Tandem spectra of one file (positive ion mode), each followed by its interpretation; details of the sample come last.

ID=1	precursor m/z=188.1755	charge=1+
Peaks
- 188.175 / 32 (C9H22N3O+ (precursor))
- 184.012 / 7
- 172.153 / 4
- 171.149 / 41 (C9H19N2O+ (loss of NH3))
- 144.113 / 3
- 130.086 / 4
- 126.091 / 2
- 117.102 / 17 (C5H13N2O+ (loss of C4H9N))
- 114.091 / 6 (C6H12NO+ (loss of C3H10N2))
- 101.079 / 6
- 100.076 / 100 (C5H10NO+ (loss of C4H12N2))
- 86.097 / 2
- 84.081 / 5 (C5H10N+ (loss of C4H12N2O))
Call: Tentatively N1-Acetylspermidine, CC(=O)NCCCNCCCCN or a related isomer (C9H21N3O, [M+H]+). Likely class: Carboximidic acids and derivatives. Confidence 0.53. Elutes at 0.4 min.
Chance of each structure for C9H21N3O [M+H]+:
N1-Acetylspermidine, CC(=O)NCCCNCCCCN 19%
something else 81%

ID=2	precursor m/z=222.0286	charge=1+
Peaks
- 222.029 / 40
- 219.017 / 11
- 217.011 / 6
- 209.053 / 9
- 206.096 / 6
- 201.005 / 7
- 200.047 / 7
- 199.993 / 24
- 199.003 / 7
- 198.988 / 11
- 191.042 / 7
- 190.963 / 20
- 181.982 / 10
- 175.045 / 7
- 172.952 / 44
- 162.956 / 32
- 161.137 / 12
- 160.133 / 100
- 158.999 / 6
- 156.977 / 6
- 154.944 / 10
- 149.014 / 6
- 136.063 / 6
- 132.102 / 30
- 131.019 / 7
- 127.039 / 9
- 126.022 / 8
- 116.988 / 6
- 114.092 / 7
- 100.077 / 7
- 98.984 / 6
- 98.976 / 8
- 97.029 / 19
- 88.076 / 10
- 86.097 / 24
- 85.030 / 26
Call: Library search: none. No formula scored well. Losses from the precursor: C3H9N to 162.956. Elutes at 0.4 min.

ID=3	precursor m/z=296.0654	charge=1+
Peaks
- 296.066 / 11 (C8H20KNO6P+ (precursor))
- 270.929 / 5
- 261.014 / 6
- 252.918 / 6
- 243.008 / 4
- 239.113 / 6
- 236.993 / 8 (C5H11KO6P+ (loss of C3H9N))
- 224.010 / 2
- 216.978 / 6
- 209.106 / 4
- 209.002 / 7
- 199.995 / 4
- 193.112 / 2
- 192.077 / 4
- 190.965 / 4
- 188.998 / 2
- 187.996 / 14
- 178.991 / 4
- 172.993 / 2
- 172.952 / 10
- 166.075 / 2
- 154.944 / 3
- 152.057 / 3
- 136.062 / 70
- 132.102 / 100 (C6H14NO2+ (loss of C2H6KO4P))
- 126.024 / 2
- 115.099 / 3
- 104.107 / 25 (C5H14NO+ (loss of C3H6KO5P))
- 103.077 / 3
- 100.076 / 4
- 97.030 / 3
- 89.108 / 5
- 88.077 / 3
- 86.097 / 4
- 85.030 / 2
Call: Tentative composition C8H20KNO6P+. This ion alone may not settle the call. Confidence 0.58. Elutes at 0.4 min.

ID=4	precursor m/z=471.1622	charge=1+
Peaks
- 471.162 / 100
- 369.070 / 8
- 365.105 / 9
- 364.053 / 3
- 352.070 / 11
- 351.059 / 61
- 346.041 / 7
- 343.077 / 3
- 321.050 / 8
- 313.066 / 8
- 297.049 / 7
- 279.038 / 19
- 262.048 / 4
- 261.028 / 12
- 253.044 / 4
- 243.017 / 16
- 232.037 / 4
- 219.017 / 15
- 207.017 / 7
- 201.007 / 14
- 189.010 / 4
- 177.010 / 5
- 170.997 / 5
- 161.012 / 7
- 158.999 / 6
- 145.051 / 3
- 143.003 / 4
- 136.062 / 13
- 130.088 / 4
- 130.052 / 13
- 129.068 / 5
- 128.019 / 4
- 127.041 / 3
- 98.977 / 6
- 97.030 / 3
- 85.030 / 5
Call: Tentative composition C20H32KO10+. This ion alone may not settle the call. Some main peaks are unassigned, so the spectrum may be mixed. Elutes at 0.4 min.

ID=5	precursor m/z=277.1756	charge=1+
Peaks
- 277.175 / 100 (C12H25N2O5+ (precursor))
- 254.951 / 3
- 252.919 / 1
- 236.941 / 2
- 190.108 / 1
- 175.116 / 5
- 174.112 / 61 (C8H16NO3+ (loss of C4H9NO2))
- 159.089 / 2
- 148.096 / 2
- 145.050 / 4 (C6H9O4+ (loss of C6H16N2O))
- 132.102 / 2
- 131.090 / 3
- 130.086 / 41 (C6H12NO2+ (loss of C6H13NO3))
- 129.103 / 1
- 128.071 / 2
- 127.039 / 3 (C6H7O3+ (loss of C6H18N2O2))
- 114.091 / 5 (C6H12NO+ (loss of C6H13NO4))
- 112.076 / 12 (C6H10NO+ (loss of C6H15NO4))
- 110.071 / 2
- 109.028 / 1
- 102.092 / 2
- 101.079 / 2
- 100.076 / 40 (C5H10NO+ (loss of C7H15NO4))
- 98.985 / 15
- 97.029 / 3 (C5H5O2+ (loss of C7H20N2O3))
- 88.040 / 2
- 87.045 / 1
- 86.060 / 2
- 85.053 / 1
- 85.029 / 8 (C4H5O2+ (loss of C8H20N2O3))
- 84.081 / 5 (C5H10N+ (loss of C7H15NO5))
- 84.045 / 2
Call: Ion C12H25N2O5+, likely [M+H]+ of C12H24N2O5; structure open. Likely class: Oxazinanes. Confidence 0.90. Elutes at 0.4 min.
Chance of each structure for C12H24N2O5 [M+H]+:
[O-][N+]1(CCOCC[N+]2([O-])CCOCC2)CCOCC1 (in silico) 15%
4-[2-(2-morpholin-4-yloxyethoxy)ethoxy]morpholine, C(CON1CCOCC1)OCCON1CCOCC1 4%
something else 81%

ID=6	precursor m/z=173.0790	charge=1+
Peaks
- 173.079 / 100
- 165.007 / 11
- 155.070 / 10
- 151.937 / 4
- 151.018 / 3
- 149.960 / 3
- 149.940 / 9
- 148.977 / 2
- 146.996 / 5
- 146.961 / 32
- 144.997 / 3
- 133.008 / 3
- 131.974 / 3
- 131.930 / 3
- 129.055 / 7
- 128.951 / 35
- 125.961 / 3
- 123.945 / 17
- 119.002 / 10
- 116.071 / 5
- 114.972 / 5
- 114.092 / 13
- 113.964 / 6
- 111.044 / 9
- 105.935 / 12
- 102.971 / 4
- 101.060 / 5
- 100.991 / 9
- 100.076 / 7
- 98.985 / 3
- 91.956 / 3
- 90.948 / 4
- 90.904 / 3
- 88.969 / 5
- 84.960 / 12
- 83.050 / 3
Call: Reads as inorganic or metal-containing ion. This scan alone may not settle the call. Confidence 0.73. Elutes at 0.4 min.

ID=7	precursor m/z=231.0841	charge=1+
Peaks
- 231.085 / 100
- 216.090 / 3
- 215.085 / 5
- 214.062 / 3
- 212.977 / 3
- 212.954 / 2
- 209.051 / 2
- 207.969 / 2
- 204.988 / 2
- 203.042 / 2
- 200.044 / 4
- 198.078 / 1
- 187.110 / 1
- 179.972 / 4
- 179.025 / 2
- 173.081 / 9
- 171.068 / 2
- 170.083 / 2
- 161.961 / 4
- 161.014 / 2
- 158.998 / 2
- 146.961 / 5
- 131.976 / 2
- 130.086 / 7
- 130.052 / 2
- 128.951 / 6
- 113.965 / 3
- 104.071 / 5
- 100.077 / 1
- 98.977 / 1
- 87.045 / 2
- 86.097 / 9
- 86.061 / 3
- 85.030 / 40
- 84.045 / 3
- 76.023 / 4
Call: Tentative composition C9H12N4NaO2+. This ion alone may not settle the call. Elutes at 0.4 min.

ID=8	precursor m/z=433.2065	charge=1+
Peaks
- 433.207 / 35 (C20H33O10+ (precursor))
- 390.184 / 2
- 389.180 / 9 (C18H29O9+ (loss of C2H4O))
- 261.133 / 2
- 218.110 / 2
- 217.107 / 15 (C10H17O5+)
- 174.084 / 2
- 173.081 / 22 (C8H13O4+)
- 156.073 / 11
- 155.070 / 100
- 129.055 / 5 (C6H9O3+)
- 127.075 / 4
- 111.044 / 14 (C6H7O2+)
- 101.060 / 2
- 83.050 / 7 (C5H7O+)
Call: Tentatively 1,4,7,14,17,20-hexaoxacyclohexacosane-8,13,21,26-tetrone, O=C1CCCCC(=O)OCCOCCOC(=O)CCCCC(=O)OCCOCCO1 (C20H32O10, [M+H]+). Likely class: Carboxylic acids and derivatives. Confidence 0.67. Elutes at 0.5 min.
Chance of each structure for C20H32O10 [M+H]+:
1,4,7,14,17,20-hexaoxacyclohexacosane-8,13,21,26-tetrone, O=C1CCCCC(=O)OCCOCCOC(=O)CCCCC(=O)OCCOCCO1 67%
something else 33%

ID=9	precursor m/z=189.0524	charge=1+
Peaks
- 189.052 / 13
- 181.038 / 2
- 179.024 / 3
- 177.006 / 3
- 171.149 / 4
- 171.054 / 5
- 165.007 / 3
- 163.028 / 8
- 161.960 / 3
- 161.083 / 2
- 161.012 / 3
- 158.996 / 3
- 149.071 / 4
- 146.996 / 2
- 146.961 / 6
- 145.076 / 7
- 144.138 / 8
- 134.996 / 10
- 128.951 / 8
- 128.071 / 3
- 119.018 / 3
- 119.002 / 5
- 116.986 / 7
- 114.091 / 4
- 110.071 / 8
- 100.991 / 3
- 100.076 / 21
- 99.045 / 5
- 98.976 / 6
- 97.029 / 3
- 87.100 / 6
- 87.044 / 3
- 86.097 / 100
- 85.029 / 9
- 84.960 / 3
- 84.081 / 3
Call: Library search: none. No formula scored well. Low-mass fragments fit 100.076 C5H10NO+, 85.029 C4H5O2+. Elutes at 0.5 min.

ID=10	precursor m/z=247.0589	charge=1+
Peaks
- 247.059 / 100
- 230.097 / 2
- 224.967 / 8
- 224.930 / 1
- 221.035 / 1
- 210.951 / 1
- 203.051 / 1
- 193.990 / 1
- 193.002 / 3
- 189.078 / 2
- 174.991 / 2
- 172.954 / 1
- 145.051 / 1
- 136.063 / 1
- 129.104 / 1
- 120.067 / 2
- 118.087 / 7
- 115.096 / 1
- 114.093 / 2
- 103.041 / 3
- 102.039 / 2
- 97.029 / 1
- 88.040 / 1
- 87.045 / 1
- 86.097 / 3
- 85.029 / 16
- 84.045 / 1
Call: Tentative composition C9H12KN4O2+. This ion alone may not settle the call. Elutes at 0.5 min.

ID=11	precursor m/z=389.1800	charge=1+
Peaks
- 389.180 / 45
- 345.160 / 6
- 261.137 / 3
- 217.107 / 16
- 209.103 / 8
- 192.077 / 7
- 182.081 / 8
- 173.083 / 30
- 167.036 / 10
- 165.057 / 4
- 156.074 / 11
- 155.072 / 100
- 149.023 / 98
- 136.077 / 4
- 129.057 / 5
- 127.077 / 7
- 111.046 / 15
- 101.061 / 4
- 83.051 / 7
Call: Tentative composition C18H29O9+. This scan alone may not settle the call. Some main peaks are unassigned, so the spectrum may be mixed. Elutes at 0.5 min.

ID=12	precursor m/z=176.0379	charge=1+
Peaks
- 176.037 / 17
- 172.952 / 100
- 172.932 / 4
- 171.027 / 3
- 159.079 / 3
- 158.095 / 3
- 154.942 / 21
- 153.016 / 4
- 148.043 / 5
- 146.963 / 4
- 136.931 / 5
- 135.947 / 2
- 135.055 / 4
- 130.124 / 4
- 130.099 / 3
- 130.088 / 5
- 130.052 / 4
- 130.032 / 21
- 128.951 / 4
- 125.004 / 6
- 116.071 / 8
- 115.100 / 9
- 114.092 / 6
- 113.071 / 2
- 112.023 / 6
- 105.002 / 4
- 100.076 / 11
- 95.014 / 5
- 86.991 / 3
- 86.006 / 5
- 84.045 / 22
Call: The ion is C6H10NO3S+. This scan alone may not settle the call. Some main peaks are unassigned, so the spectrum may be mixed. Elutes at 0.5 min.

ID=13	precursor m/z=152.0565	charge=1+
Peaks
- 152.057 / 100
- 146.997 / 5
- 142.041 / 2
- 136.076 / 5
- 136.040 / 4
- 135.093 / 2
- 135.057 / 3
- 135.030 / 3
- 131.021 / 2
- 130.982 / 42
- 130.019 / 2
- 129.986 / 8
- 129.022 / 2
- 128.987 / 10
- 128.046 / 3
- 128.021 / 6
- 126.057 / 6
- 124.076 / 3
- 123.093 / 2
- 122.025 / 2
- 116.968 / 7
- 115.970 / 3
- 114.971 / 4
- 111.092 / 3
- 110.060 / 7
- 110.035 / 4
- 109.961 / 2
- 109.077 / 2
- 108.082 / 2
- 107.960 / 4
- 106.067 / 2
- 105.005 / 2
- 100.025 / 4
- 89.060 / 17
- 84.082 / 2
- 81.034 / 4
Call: The ion is C5H6N5O+. Elutes at 0.5 min.

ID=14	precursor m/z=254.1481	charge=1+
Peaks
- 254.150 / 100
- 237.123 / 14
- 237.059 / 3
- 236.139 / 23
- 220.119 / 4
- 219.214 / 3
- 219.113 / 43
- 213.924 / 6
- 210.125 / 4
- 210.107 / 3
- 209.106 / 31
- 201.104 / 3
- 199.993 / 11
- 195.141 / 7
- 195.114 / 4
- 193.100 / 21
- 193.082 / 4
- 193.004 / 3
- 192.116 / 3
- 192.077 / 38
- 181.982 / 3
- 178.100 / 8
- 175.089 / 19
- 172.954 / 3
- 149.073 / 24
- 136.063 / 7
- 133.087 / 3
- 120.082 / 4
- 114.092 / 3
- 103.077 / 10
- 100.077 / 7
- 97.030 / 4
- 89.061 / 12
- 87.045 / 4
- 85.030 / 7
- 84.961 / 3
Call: Tentative composition C12H20N3O3+. This ion alone may not settle the call. Elutes at 0.5 min.

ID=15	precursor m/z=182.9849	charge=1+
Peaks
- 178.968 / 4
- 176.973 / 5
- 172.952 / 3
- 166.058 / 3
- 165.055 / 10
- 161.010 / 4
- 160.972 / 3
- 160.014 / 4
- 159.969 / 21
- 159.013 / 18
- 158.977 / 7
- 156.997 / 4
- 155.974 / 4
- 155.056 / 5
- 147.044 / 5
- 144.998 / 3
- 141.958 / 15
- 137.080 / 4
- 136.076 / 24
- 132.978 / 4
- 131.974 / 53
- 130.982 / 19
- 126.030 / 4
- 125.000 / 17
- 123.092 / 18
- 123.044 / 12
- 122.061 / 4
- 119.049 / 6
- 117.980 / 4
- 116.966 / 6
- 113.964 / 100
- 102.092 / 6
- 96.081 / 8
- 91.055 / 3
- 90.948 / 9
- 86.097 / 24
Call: Reads as iron adduct ion (FeC5H7N2O2+). Confidence 0.77. Elutes at 0.5 min.

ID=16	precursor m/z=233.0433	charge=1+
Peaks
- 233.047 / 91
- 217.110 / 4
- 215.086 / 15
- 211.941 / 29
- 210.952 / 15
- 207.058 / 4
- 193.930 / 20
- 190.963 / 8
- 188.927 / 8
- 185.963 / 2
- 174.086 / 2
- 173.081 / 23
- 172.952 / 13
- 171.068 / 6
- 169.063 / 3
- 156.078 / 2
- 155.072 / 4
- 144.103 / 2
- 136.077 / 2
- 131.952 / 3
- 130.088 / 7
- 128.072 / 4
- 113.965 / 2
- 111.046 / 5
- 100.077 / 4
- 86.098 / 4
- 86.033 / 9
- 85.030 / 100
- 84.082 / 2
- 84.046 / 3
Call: Reads as inorganic or metal-containing ion. This scan alone may not settle the call. Confidence 0.78. Elutes at 0.5 min.

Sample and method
Sample origin: Homo sapiens
Mass spectrometer: Q Exactive
Preparation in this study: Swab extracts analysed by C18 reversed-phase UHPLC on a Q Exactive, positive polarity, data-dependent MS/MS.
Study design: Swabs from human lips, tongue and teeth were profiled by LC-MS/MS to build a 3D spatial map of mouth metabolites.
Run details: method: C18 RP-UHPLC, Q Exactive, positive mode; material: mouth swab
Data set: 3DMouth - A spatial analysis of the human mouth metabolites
Keywords: Human, Swab, Mouth, Teeth
Repository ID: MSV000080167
